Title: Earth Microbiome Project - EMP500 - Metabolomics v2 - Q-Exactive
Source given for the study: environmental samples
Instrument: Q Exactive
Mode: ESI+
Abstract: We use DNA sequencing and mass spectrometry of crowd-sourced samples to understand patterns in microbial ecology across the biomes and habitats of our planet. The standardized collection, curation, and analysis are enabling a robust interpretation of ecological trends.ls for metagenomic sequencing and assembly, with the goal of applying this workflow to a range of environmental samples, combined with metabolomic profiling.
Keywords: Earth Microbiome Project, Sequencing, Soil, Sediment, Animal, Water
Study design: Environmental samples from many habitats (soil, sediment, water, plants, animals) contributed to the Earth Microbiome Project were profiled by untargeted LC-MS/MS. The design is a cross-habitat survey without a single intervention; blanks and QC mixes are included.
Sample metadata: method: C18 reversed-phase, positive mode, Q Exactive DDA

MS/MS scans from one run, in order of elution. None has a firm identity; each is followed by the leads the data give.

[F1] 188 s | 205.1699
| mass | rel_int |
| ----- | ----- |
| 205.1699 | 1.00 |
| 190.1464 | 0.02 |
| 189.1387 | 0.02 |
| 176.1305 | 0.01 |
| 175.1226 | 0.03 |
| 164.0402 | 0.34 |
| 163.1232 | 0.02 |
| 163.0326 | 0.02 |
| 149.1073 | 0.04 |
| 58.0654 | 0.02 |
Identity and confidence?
Tentative composition C13H21N2+. This spectrum alone may not be enough to confirm it.

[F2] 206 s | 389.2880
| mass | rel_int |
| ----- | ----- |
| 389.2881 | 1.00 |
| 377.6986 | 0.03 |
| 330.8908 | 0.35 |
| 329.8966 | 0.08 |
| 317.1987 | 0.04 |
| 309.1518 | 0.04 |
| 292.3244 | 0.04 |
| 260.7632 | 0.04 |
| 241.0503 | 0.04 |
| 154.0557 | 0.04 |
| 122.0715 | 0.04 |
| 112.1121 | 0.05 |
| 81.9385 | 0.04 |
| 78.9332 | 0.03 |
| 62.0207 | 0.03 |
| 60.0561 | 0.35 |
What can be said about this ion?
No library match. No formula scored well. Small ions: 122.0715 C6H8N3+, 112.1121 C7H14N+.

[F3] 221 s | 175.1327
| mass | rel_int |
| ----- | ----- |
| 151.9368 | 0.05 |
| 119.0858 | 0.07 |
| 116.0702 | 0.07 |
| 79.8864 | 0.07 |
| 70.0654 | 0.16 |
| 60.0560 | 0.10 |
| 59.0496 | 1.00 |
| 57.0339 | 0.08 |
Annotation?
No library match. No formula scored well. Small ions: 116.0702 C5H10NO2+, 59.0496 C3H7O+, 57.0339 C3H5O+.

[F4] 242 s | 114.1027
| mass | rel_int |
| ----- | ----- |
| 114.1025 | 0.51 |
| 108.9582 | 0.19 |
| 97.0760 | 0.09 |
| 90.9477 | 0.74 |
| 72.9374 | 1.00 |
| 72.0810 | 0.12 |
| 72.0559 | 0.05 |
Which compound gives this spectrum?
Tentative composition C5H12N3+. Some main peaks are unassigned, so the spectrum may be mixed.

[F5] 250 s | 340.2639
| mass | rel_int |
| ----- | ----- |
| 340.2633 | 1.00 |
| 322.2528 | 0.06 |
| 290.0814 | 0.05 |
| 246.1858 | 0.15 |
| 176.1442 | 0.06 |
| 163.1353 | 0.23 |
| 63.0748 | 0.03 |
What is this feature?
C23H34NO+; most likely C23H33NO as [M+H]+. No structure assigned. This scan alone may not settle the call.
Peak formulas, by exact mass: 340.2633 precursor | 322.2528 C23H32N+ (H2O lost) | 246.1858 C16H24NO+ (C7H10 lost) | 176.1442 C12H18N+ | 163.1353 C11H17N+•

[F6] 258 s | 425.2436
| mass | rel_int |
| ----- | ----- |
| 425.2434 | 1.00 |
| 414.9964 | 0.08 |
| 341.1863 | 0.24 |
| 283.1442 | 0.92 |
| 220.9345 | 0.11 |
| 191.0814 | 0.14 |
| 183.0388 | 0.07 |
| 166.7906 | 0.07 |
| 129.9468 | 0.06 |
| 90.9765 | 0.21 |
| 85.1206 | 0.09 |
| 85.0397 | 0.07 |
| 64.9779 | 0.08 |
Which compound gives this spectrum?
C25H33N2O4+; most likely C25H32N2O4 as [M+H]+. No structure assigned.
Peak formulas, by exact mass: 425.2434 precursor | 341.1863 C20H25N2O3+ (C5H8O lost) | 283.1442 C17H19N2O2+ | 191.0814 C10H11N2O2+ | 85.0397 C3H5N2O+

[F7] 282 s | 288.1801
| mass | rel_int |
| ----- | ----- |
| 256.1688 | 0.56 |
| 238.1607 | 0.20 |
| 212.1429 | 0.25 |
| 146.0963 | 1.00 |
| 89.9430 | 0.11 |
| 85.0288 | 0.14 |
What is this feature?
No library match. No formula scored well. Small ions: 85.0288 C4H5O2+.

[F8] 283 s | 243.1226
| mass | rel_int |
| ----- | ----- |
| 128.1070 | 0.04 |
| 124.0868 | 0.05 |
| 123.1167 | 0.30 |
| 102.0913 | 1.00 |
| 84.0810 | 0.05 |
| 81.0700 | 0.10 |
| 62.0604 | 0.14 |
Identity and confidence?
Tentative composition C12H19O5+. This ion alone may not settle the call. Some main peaks are unassigned, so the spectrum may be mixed.

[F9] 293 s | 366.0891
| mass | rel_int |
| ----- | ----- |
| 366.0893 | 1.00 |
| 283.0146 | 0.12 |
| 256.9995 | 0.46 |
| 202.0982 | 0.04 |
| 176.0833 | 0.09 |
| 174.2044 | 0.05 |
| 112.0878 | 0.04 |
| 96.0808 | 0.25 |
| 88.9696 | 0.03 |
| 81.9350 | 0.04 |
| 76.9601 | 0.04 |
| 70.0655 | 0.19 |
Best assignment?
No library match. Tentative formulas, best first: C20H17NO4P+ 0.90. Under C20H17NO4P+: assigned ions: 283.0146 C15H8O4P+, 96.0808 C6H10N+, 70.0655 C4H8N+.

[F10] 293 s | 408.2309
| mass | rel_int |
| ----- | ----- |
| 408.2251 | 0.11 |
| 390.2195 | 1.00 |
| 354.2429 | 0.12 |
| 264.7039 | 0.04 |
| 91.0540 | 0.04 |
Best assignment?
Tentative composition C23H35ClNO3+.
Ranked candidates for C23H34ClNO3 [M+H]+: Pinnarine, CC1=CCC2CCCC3(CCCC3C(C)C=CC(O)C=C(Cl)CCOC1=O)N2, p=21% | CC1C=CC(O)C=C(Cl)CCOC(=O)C2CCC3CCCC4(CCCC14)N3C2, p=11% | CCCCCC(O)c1ccc(N2CCC(Cl)C2CC=CCCCC(=O)O)cc1, p=9% | not listed, p=59%
Peak formulas, by exact mass: 408.2251 precursor | 390.2195 C23H33ClNO2+ (H2O lost) | 354.2429 C23H32NO2+ (H3ClO lost) | 91.0540 C7H7+

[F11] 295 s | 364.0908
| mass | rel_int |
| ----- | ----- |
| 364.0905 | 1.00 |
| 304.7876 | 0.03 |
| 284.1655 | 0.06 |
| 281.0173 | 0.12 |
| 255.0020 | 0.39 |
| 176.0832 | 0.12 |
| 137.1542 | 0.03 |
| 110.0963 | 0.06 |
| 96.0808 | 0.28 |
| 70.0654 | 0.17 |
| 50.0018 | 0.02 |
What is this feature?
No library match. Tentative formulas, best first: C18H23BrNO2+ 0.45. Small ions: 110.0963 C7H12N+, 96.0808 C6H10N+, 70.0654 C4H8N+. Commonly read as 70.0654 (proline immonium), though other structures fit.

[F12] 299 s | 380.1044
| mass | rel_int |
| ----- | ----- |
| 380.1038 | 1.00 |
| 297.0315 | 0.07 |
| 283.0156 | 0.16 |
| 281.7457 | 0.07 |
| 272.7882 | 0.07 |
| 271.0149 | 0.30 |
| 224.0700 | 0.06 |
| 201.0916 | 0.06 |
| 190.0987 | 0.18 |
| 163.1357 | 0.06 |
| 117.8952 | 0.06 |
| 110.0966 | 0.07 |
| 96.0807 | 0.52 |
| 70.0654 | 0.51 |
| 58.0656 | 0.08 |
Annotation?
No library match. Tentative formulas, best first: C21H19NO4P+ 0.37; C22H19ClNO3+ 0.11. Small ions: 110.0966 C7H12N+, 96.0807 C6H10N+, 70.0654 C4H8N+, 58.0656 C3H8N+. Commonly read as 70.0654 (proline immonium), though other structures fit.

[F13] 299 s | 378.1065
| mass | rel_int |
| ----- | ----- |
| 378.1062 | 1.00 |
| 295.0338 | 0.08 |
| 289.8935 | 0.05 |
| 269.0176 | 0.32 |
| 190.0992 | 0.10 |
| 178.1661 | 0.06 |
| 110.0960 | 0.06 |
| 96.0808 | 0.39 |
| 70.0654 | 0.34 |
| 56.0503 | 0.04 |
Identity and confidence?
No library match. Tentative formulas, best first: C20H19ClF2NO2+ 0.44; C19H19F2NO3P+ 0.24. Small ions: 110.0960 C7H12N+, 96.0808 C6H10N+, 70.0654 C4H8N+. Commonly read as 70.0654 (proline immonium), though other structures fit.

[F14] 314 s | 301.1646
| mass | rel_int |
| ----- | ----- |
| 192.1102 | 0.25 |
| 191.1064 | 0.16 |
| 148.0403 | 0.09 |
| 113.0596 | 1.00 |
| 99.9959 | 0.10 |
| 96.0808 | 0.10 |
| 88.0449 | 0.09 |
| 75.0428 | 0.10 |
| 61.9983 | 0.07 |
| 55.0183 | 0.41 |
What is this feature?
Tentative composition C15H25O6+.
Ranked candidates for C15H24O6 [M+H]+: 2-[2-(2-prop-2-enoyloxypropoxy)propoxy]propyl prop-2-enoate, C=CC(=O)OCC(C)OCC(C)OCC(C)OC(=O)C=C, p=43% | C=CC(=O)OC(C)COCC(C)OCC(C)OC(=O)C=C, p=6% | C=CC(=O)OCC(C)OC(C)COCC(C)OC(=O)C=C, p=3% | not listed, p=48%
Peak formulas, by exact mass: 191.1064 C12H15O2+ | 113.0596 C6H9O2+ | 55.0183 C3H3O+

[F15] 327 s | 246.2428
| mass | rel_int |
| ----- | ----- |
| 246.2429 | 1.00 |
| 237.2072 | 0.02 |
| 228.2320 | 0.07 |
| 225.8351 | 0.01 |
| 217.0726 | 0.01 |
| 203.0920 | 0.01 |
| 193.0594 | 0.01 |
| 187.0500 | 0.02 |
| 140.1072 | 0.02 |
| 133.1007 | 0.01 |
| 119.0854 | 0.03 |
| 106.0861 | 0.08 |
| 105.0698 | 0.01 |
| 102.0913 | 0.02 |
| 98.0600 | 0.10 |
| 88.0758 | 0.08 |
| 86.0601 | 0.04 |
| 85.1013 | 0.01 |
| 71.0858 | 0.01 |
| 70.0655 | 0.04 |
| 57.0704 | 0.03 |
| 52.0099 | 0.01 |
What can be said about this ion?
Composition C14H32NO2+; not identified further.
Peak formulas, by exact mass: 246.2429 precursor | 228.2320 C14H30NO+ (H2O lost) | 85.1013 C6H13+ | 71.0858 C5H11+ | 57.0704 C4H9+

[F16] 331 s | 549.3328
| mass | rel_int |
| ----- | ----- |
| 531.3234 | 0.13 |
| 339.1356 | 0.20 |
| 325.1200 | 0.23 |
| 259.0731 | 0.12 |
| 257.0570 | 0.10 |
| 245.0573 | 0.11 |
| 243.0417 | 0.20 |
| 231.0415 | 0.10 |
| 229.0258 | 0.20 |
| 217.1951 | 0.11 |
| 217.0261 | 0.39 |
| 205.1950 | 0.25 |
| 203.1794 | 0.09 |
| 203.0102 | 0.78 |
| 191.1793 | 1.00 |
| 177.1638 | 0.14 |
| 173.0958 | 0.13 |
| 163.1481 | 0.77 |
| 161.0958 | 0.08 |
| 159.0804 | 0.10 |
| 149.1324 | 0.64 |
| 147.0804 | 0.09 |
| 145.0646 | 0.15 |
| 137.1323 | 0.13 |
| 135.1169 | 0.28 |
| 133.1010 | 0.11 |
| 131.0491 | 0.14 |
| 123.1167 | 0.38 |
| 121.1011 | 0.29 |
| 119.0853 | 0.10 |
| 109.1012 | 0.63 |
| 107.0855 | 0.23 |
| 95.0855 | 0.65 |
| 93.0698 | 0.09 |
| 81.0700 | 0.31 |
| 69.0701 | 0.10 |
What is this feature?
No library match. Tentative formulas, best first: C31H50O6P+ 0.71. If right, neutral C31H49O6P, [M+H]+. Under C31H50O6P+: main product ions: 531.3234 C31H48O5P+, 339.1356 C17H24O5P+, 325.1200 C16H22O5P+, 259.0731 C11H16O5P+, 257.0570 C11H14O5P+, 245.0573 C10H14O5P+, 243.0417 C10H12O5P+, 231.0415 C9H12O5P+, 229.0258 C9H10O5P+, 217.1951 C16H25+, 217.0261 C8H10O5P+, 205.1950 C15H25+, 203.1794 C15H23+, 203.0102 C7H8O5P+, 191.1793 C14H23+, 177.1638 C13H21+, 173.0958 C12H13O+, 163.1481 C12H19+, 161.0958 C11H13O+, 159.0804 C11H11O+, 149.1324 C11H17+, 147.0804 C10H11O+, 145.0646 C10H9O+, 137.1323 C10H17+, 135.1169 C10H15+, 133.1010 C10H13+, 131.0491 C9H7O+, 123.1167 C9H15+, 121.1011 C9H13+, 119.0853 C9H11+, 109.1012 C8H13+, 107.0855 C8H11+, 95.0855 C7H11+, 93.0698 C7H9+, 81.0700 C6H9+, 69.0701 C5H9+. Precursor loses H2O to 531.3234.
